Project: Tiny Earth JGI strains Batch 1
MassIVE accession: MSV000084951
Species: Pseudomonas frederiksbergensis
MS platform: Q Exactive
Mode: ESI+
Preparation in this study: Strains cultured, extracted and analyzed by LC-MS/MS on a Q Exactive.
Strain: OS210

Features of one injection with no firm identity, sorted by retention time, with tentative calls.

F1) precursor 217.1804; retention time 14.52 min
very strong [> 50 %]: [83.0863 [C6H11+] 155.0706 173.0815]
strong [15–50 %]: [83.0498 [C5H7O+] 95.0862 [C7H11+] 107.0860 [C8H11+] 111.0446 163.1485 [C12H19+]]
medium [4–15 %]: [55.0552 [C4H7+] 57.0707 [C4H9+] 63.9737 67.0550 [C5H7+] 69.0707 [C5H9+] 81.0706 [C6H9+] 97.0656 [C6H9O+] 97.1017 [C7H13+] 98.9758 101.0605 [C5H9O2+] 101.0936 107.0382 116.9863 121.1016 [C9H13+] 124.1471 134.8586 135.1173 [C10H15+] 137.1593 181.1590 [C12H21O+]]
-> C12H25O3+; most likely C12H24O3 as [M+H]+. No structure assigned. (p = 0.86)

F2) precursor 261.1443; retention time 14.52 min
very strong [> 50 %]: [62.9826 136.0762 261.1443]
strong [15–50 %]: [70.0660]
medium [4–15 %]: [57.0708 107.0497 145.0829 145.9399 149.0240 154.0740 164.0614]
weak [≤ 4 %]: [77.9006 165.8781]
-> Not annotated.

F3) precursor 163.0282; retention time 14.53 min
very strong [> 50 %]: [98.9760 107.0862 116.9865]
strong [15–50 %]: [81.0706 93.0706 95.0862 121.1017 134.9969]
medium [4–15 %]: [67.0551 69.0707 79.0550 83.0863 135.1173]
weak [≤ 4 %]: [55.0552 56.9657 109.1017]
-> Neutral losses: C2H4 to 134.9969, C2H6O to 116.9865.

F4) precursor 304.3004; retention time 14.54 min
very strong [> 50 %]: [304.3006 [C21H38N+ precursor]]
strong [15–50 %]: [91.0550 [C7H7+] 212.2377 [C14H30N+]]
medium [4–15 %]: [58.0661 [C3H8N+]]
weak [≤ 4 %]: [57.0706 63.0539 66.0416 67.0891 129.9904 178.0661]
-> Likely Benzododecinium, CCCCCCCCCCCC[N+](C)(C)Cc1ccccc1 or a close isomer (C21H38N, [M]+). (p = 0.85).
Candidates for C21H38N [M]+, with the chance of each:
- Benzododecinium, CCCCCCCCCCCC[N+](C)(C)Cc1ccccc1 (0.85)
- not listed (0.15)

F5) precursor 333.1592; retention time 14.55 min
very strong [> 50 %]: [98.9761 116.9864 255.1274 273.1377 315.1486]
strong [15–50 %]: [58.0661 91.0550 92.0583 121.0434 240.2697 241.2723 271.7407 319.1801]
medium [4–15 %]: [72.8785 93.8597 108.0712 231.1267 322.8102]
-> Neutral losses: H2O to 315.1486, C2H4O2 to 273.1377. Small ions: 91.0550 C7H7+.

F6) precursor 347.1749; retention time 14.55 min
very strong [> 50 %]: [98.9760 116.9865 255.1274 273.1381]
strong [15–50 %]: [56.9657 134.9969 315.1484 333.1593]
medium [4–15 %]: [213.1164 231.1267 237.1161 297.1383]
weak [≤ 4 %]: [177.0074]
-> Reads as calcium adduct ion (CaC15H31O6+). (p = 0.73)

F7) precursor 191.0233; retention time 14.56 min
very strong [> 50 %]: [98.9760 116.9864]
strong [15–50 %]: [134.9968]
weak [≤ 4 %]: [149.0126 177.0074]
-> Reads as calcium adduct ion (CaC5H11O5+). (p = 0.88)

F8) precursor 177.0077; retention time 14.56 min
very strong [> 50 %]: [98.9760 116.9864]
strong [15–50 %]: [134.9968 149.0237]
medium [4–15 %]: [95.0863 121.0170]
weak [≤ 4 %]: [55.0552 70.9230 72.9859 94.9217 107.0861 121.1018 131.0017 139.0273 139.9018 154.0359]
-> Reads as calcium adduct ion (CaC4H9O5+). (p = 0.91)

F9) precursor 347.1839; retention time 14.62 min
very strong [> 50 %]: [243.1361 [C14H20NaO2+]]
strong [15–50 %]: [347.1844 [C18H28NaO5+ precursor]]
medium [4–15 %]: [69.0709 [C5H9+] 98.9760 116.9867 255.1273]
weak [≤ 4 %]: [54.0604 69.0166 76.0481 81.0706 95.0864 111.0846 201.1281 259.0952 261.1459 315.1579 330.1813]
-> C18H28NaO5+; most likely C18H28O5 as [M+Na]+. No structure assigned. (p = 0.70)

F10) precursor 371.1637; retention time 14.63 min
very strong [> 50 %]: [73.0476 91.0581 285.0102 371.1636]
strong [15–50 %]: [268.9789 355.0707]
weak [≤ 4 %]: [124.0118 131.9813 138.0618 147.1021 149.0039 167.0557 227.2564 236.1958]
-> Reads as siloxane background ion. (p = 0.95)

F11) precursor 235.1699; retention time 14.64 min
very strong [> 50 %]: [235.1698 [C15H23O2+ precursor]]
strong [15–50 %]: [179.1073 [C11H15O2+ (piece *c1cc(C=O)cc(C(C)(C)C)c1O)]]
medium [4–15 %]: [57.0708 [C4H9+ (piece *C(C)(C)C)]]
weak [≤ 4 %]: [95.0447 98.9758 114.0798 135.0810 [C9H11O+] 188.9528 195.0656]
-> [M+H]+ of C15H22O2, probably 3,5-Ditert-butyl-4-hydroxybenzaldehyde, CC(C)(C)c1cc(C=O)cc(C(C)(C)C)c1O. (p = 0.78).
Candidates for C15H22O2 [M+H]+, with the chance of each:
- 3,5-Ditert-butyl-4-hydroxybenzaldehyde, CC(C)(C)c1cc(C=O)cc(C(C)(C)C)c1O (0.78)
- 3,5-Di-tert-butylsalicylaldehyde, CC(C)(C)c1cc(C=O)c(O)c(C(C)(C)C)c1 (0.06)
- not listed (0.16)

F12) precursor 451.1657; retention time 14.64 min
very strong [> 50 %]: [83.0499 [C5H7O+] 175.0160 [C6H8O4P+] 331.1312 395.1033 [C15H25O8P2+]]
strong [15–50 %]: [117.0104 165.0314 [C5H10O4P+] 377.0913 433.1553 [C19H31O7P2+]]
medium [4–15 %]: [57.0707 [C4H9+] 68.9925 111.0041 116.0741 125.8810 135.0211 [C4H8O3P+] 231.0791 [C10H16O4P+] 275.0683 313.1198 339.0406 [C11H17O8P2+] 387.1932]
-> Tentative composition C19H33O8P2+. (p = 0.61)

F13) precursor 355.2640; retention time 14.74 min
very strong [> 50 %]: [355.2640 [C24H35O2+ precursor]]
strong [15–50 %]: [73.0476]
medium [4–15 %]: [81.0706 [C6H9+] 91.0581 103.0761 [C5H11O2+] 133.1016 [C10H13+] 145.1015 [C11H13+] 147.1170 [C11H15+] 159.1172 [C12H15+] 213.1640 [C16H21+] 227.1434 [C16H19O+] 261.1863 [C17H25O2+] 285.0107]
weak [≤ 4 %]: [93.0707 [C7H9+] 95.0863 [C7H11+] 133.8349 141.0003 157.1478 232.0186 245.1538 [C16H21O2+] 321.0985]
-> C24H35O2+; most likely C24H38O4 as [M+H-2H2O]+. No structure assigned. This scan alone may not settle the call. (p = 0.80).
Candidates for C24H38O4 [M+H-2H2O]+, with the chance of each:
- Apocholic acid, CC(CCC(=O)O)C1CCC2=C3CCC4CC(O)CCC4(C)C3CC(O)C21C (0.30)
- CC(CCC(=O)O)C1CCC2C3C(O)CC4CCC=CC4(C)C3CC(O)C12C (0.18)
- not listed (0.52)

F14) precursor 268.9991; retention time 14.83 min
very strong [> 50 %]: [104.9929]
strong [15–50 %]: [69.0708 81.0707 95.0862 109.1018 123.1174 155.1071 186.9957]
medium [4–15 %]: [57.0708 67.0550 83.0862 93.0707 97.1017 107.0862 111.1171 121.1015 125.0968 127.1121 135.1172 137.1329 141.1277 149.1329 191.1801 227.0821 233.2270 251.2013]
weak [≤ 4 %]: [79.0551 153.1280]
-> Reads as salt cluster ion (C6H9O6Na4+). This scan alone may not settle the call. (p = 0.95)

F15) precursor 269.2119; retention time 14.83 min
very strong [> 50 %]: [104.9929]
strong [15–50 %]: [69.0707 [C5H9+] 81.0707 [C6H9+] 95.0861 [C7H11+] 109.1018 [C8H13+] 123.1174 [C9H15+] 155.1069 [C9H15O2+]]
medium [4–15 %]: [57.0708 [C4H9+] 83.0863 [C6H11+] 97.1018 [C7H13+] 107.0863 [C8H11+] 121.1018 [C9H13+] 125.0966 [C8H13O+] 127.1123 [C8H15O+] 135.1172 [C10H15+] 137.1329 [C10H17+] 149.1332 [C11H17+] 186.9961 191.1799 [C14H23+] 251.2014 [C16H27O2+]]
weak [≤ 4 %]: [67.0552 85.0657 93.0707 100.9889 209.1906 223.2053 233.2271 255.0764]
-> Ion formula C16H29O3+; adduct and structure open. (p = 0.98)

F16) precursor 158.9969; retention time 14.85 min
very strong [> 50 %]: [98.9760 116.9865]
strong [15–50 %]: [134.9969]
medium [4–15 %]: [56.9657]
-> Reads as inorganic or metal-containing ion. (p = 0.80)

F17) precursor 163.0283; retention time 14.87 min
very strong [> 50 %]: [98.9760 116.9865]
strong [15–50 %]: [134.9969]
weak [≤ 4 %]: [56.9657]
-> Reads as inorganic or metal-containing ion. (p = 0.80)

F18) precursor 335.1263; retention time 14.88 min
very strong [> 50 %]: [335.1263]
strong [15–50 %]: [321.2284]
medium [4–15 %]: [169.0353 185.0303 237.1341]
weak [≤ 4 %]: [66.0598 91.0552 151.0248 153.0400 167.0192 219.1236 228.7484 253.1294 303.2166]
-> Ion formula C19H20NaO4+; adduct and structure open. Another ion of the same compound would help confirm this.

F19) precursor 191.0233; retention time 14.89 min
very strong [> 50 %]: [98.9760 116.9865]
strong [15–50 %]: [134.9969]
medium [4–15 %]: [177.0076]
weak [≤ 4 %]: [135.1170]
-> Reads as calcium adduct ion (CaC5H11O5+). (p = 0.88)
